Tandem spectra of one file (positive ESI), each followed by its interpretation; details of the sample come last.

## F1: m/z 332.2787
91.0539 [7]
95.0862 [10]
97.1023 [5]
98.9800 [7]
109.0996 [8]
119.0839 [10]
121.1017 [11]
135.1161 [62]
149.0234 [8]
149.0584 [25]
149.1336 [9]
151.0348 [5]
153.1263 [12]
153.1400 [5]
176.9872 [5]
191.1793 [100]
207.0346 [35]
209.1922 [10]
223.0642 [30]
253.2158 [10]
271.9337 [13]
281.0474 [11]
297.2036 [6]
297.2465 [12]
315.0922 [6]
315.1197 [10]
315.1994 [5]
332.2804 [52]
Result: Tentative composition C18H38NO4+. The call may need more than this one scan. Much of the strong signal is not assigned to this ion. RT 54 s.

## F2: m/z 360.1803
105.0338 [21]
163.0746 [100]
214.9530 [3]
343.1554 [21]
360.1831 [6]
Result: [M+NH4]+ of C20H22O5; a weak lead is Di(propylene glycol) dibenzoate, CC(COCC(C)OC(=O)c1ccccc1)OC(=O)c1ccccc1 or something close to it. Confidence 0.58. RT 57 s.
Chance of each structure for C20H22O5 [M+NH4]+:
- Di(propylene glycol) dibenzoate, CC(COCC(C)OC(=O)c1ccccc1)OC(=O)c1ccccc1, p=40%
- 3-(3-benzoyloxypropoxy)propyl benzoate, O=C(OCCCOCCCOC(=O)c1ccccc1)c1ccccc1, p=8%
- 2-(2-benzoyloxypropoxy)propyl benzoate, CC(COC(=O)c1ccccc1)OCC(C)OC(=O)c1ccccc1, p=4%
- 2-(1-benzoyloxypropan-2-yloxy)propyl benzoate, CC(COC(=O)c1ccccc1)OC(C)COC(=O)c1ccccc1, p=3%
- something else, p=45%
Assigned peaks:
- 105.0338 C7H5O+
- 163.0746 C10H11O2+
- 343.1554 C20H23O5+ loss of NH3
- 360.1831 C20H26NO5+ (precursor)

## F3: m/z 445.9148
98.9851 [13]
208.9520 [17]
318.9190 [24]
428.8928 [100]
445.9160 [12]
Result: [M+NH4]+ of C9H15Cl6O4P, probably Tris(1,3-dichloro-2-propyl) phosphate, O=P(OC(CCl)CCl)(OC(CCl)CCl)OC(CCl)CCl. Confidence 0.74. RT 50 s.
Chance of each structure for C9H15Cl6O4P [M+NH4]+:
- Tris(1,3-dichloro-2-propyl) phosphate, O=P(OC(CCl)CCl)(OC(CCl)CCl)OC(CCl)CCl, p=74%
- tris(2,3-dichloropropyl) phosphate, O=P(OCC(Cl)CCl)(OCC(Cl)CCl)OCC(Cl)CCl, p=7%
- something else, p=19%
Assigned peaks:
- 208.9520 C3H8Cl2O4P+
- 428.8928 C9H16Cl6O4P+ loss of NH3
- 445.9160 C9H19Cl6NO4P+ (precursor)

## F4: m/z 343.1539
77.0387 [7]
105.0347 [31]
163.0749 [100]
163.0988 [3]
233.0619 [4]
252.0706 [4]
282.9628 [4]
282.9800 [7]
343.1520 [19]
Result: Tentatively Di(propylene glycol) dibenzoate, CC(COCC(C)OC(=O)c1ccccc1)OC(=O)c1ccccc1 (C20H22O5, [M+H]+). A better scan would help confirm this. Confidence 0.66. RT 56 s.
Chance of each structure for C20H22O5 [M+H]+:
- Di(propylene glycol) dibenzoate, CC(COCC(C)OC(=O)c1ccccc1)OC(=O)c1ccccc1, p=66%
- 3-(3-benzoyloxypropoxy)propyl benzoate, O=C(OCCCOCCCOC(=O)c1ccccc1)c1ccccc1, p=9%
- 2-(2-benzoyloxypropoxy)propyl benzoate, CC(COC(=O)c1ccccc1)OCC(C)OC(=O)c1ccccc1, p=7%
- something else, p=18%
Assigned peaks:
- 77.0387 C6H5+
- 163.0749 C10H11O2+
- 343.1520 C20H23O5+ (precursor)

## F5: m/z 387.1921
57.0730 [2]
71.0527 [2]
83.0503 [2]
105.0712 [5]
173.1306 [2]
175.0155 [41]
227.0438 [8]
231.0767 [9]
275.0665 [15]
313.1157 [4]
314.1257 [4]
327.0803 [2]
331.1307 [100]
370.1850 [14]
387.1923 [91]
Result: Tentative composition C21H27N2O5+. A better scan would help confirm this. RT 49 s.

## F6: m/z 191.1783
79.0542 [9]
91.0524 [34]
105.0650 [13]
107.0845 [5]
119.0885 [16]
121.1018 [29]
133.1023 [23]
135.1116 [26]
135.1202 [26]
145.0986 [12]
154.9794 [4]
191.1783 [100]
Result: Ion formula C14H23+; adduct and structure open. A better scan would help confirm this. RT 51 s.

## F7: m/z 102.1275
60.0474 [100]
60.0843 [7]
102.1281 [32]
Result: Tentative composition C6H16N+. RT 66 s.

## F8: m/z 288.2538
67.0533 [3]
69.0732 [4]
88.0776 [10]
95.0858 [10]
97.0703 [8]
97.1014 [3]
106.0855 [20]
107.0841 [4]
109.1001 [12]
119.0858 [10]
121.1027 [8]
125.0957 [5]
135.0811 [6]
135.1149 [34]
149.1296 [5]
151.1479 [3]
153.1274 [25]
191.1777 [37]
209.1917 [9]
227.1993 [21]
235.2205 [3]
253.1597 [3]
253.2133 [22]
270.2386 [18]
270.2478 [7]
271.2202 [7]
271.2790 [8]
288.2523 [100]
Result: Ion formula C16H34NO3+; adduct and structure open. A better scan would help confirm this. RT 51 s.

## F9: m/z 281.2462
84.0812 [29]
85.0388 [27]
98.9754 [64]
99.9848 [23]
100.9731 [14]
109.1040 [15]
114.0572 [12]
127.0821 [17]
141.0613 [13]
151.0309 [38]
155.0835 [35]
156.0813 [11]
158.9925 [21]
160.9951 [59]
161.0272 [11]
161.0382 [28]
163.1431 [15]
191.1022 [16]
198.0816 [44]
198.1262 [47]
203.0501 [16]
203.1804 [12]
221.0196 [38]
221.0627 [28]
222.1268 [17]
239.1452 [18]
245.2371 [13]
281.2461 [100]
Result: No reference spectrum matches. No confident formula. RT 54 s.

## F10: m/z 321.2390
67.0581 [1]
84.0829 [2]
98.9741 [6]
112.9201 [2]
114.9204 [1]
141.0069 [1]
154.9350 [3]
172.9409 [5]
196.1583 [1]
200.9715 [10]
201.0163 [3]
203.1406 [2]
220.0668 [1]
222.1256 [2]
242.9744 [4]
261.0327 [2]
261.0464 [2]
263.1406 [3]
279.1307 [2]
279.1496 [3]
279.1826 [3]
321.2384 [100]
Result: Ion formula C18H34NaO3+; adduct and structure open. This ion alone may not settle the call. RT 59 s.

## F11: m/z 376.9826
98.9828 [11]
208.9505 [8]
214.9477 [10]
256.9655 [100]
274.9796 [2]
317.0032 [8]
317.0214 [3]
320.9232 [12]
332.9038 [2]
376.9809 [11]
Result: Likely inorganic or metal-containing ion. Confidence 0.80. RT 57 s.

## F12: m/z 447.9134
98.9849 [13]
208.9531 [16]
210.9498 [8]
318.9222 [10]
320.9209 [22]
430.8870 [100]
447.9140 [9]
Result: Likely inorganic or metal-containing ion. Confidence 0.80. RT 50 s.

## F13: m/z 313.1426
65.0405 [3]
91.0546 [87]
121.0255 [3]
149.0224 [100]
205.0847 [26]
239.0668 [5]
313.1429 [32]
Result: [M+H]+ of C19H20O4; probably Benzyl butyl phthalate, CCCCOC(=O)c1ccccc1C(=O)OCc1ccccc1 or a near isomer. Confidence 0.81. RT 64 s.
Chance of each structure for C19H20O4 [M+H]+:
- Benzyl butyl phthalate, CCCCOC(=O)c1ccccc1C(=O)OCc1ccccc1, p=45%
- something else, p=55%
Assigned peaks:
- 91.0546 C7H7+
- 149.0224 C8H5O3+
- 205.0847 C12H13O3+
- 313.1429 C19H21O4+ (precursor)

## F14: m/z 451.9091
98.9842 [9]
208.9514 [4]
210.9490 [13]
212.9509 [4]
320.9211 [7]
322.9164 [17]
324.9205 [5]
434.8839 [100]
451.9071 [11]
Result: Likely inorganic or metal-containing ion. Confidence 0.80. RT 50 s.

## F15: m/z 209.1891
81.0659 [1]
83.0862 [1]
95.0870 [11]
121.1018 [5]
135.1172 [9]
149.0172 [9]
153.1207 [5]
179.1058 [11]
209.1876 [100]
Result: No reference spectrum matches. No confident formula. Fragments with one fitting formula: 135.1172 C10H15+, 121.1018 C9H13+, 83.0862 C6H11+. RT 51 s.

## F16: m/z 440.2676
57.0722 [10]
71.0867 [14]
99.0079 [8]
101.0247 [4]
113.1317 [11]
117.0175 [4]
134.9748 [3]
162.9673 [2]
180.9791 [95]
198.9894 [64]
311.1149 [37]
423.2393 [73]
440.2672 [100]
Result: [M+NH4]+ of C20H38O7S, probably Docusate, CCCCC(CC)COC(=O)CC(C(=O)OCC(CC)CCCC)S(=O)(=O)O. Class: Fatty Acyls. Confidence 0.77. RT 60 s.
Chance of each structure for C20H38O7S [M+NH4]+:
- Docusate, CCCCC(CC)COC(=O)CC(C(=O)OCC(CC)CCCC)S(=O)(=O)O, p=77%
- 1,4-dioctoxy-1,4-dioxobutane-2-sulfonic acid, CCCCCCCCOC(=O)CC(C(=O)OCCCCCCCC)S(=O)(=O)O, p=4%
- something else, p=19%
Assigned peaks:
- 99.0079 C4H3O3+
- 113.1317 C8H17+ from *CC(CC)CCCC
- 180.9791 C4H5O6S+
- 198.9894 C4H7O7S+
- 311.1149 C12H23O7S+
- 423.2393 C20H39O7S+ loss of NH3
- 440.2672 C20H42NO7S+ (precursor)

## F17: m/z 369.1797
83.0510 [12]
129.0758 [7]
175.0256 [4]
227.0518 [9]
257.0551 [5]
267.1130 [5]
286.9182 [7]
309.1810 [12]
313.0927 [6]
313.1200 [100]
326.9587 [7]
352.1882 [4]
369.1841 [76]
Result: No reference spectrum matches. Tentative formulas, best first: C21H25N2O4+ (score 0.41, explains 47%). RT 52 s.

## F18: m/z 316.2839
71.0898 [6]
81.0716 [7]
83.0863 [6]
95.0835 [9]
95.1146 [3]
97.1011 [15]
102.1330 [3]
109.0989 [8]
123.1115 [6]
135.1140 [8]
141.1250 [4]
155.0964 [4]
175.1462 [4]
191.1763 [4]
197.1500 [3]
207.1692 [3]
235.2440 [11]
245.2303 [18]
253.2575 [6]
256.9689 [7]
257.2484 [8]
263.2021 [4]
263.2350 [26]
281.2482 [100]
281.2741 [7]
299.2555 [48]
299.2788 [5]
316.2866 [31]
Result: Tentatively FA 18:1+1O, CCCCCCCCC1OC1CCCCCCCC(=O)O (C18H34O3, [M+NH4]+). A better scan would help confirm this. Confidence 0.54. RT 64 s.
Chance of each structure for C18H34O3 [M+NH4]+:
- FA 18:1+1O, CCCCCCCCC1OC1CCCCCCCC(=O)O, p=54%
- 14-(3-ethyloxiran-2-yl)tetradecanoic acid, CCC1OC1CCCCCCCCCCCCCC(=O)O, p=4%
- 12-Oxooctadecanoic acid, CCCCCCC(=O)CCCCCCCCCCC(=O)O, p=3%
- something else, p=39%
Assigned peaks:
- 83.0863 C6H11+
- 97.1011 C7H13+
- 257.2484 C16H33O2+ loss of C2H5NO
- 281.2482 C18H33O2+ loss of H2O + NH3
- 316.2866 C18H38NO3+ (precursor)

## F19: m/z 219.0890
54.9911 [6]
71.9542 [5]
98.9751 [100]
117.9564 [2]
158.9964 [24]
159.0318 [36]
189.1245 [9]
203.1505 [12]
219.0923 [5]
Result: Likely metal adduct ion. Confidence 0.71. RT 64 s.

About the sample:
Sample origin: Homo sapiens
Material: plasma
Study: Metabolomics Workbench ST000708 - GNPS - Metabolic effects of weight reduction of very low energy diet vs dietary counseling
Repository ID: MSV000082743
